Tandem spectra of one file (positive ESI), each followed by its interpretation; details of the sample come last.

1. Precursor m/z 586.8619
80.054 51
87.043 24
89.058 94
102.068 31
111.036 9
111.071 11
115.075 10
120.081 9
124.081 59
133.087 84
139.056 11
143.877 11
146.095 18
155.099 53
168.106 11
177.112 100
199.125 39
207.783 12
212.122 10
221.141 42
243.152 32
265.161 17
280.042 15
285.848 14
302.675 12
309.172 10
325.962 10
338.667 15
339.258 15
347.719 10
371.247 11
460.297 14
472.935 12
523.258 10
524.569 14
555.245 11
Fragments with one fitting formula: 133.087 C6H13O3+, 120.081 C8H10N+, 87.043 C4H7O2+. It comes off at 261 s.

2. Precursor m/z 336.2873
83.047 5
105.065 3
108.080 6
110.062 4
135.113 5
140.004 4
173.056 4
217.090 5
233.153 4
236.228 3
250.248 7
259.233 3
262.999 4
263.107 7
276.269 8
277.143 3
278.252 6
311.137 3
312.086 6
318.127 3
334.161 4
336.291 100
Tentative composition C21H38NO2+. This scan alone may not settle the call. It comes off at 319 s.

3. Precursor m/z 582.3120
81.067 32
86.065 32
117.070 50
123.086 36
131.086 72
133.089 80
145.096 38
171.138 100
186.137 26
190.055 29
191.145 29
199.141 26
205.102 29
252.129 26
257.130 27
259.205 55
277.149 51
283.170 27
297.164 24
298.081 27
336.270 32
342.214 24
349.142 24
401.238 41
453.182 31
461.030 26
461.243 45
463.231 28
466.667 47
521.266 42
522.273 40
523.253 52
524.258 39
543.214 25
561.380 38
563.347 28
Fragments with one fitting formula: 145.096 C6H13N2O2+, 131.086 C10H11+, 117.070 C9H9+. It comes off at 331 s.

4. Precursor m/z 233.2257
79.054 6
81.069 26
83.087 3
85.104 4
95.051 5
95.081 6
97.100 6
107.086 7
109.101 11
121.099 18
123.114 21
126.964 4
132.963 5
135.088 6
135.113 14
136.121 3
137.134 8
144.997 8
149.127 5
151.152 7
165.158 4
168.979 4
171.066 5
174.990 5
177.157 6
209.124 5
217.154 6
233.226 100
Tentative composition C17H29+. This scan alone may not settle the call. It comes off at 388 s.

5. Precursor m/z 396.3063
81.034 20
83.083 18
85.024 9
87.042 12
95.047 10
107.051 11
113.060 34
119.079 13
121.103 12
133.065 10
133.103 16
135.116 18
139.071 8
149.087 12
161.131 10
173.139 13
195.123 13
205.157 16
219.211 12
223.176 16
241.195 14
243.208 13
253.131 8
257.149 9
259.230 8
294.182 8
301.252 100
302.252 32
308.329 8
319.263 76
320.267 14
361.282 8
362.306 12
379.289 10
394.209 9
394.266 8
Fragments with one fitting formula: 161.131 C12H17+, 135.116 C10H15+, 113.060 C6H9O2+, 81.034 C5H5O+. It comes off at 429 s.

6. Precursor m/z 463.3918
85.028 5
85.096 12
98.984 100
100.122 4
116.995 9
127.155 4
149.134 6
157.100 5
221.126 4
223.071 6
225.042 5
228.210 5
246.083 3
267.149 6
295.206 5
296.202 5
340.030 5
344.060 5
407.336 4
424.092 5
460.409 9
Tentative composition C26H56O4P+. Another ion of the same compound would help confirm this. Estimated probability 0.71. It comes off at 526 s.
Peaks: m/z 98.984 H4O4P+

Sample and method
Organism: Homo sapiens
Acquired on: maXis impact HD
Preparation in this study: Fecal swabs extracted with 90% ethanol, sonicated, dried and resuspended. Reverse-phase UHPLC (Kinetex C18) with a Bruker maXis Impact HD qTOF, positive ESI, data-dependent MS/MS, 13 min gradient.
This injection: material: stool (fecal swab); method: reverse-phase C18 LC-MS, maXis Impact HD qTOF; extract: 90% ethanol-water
Title: American Gut Phase 1 - Metabolomics
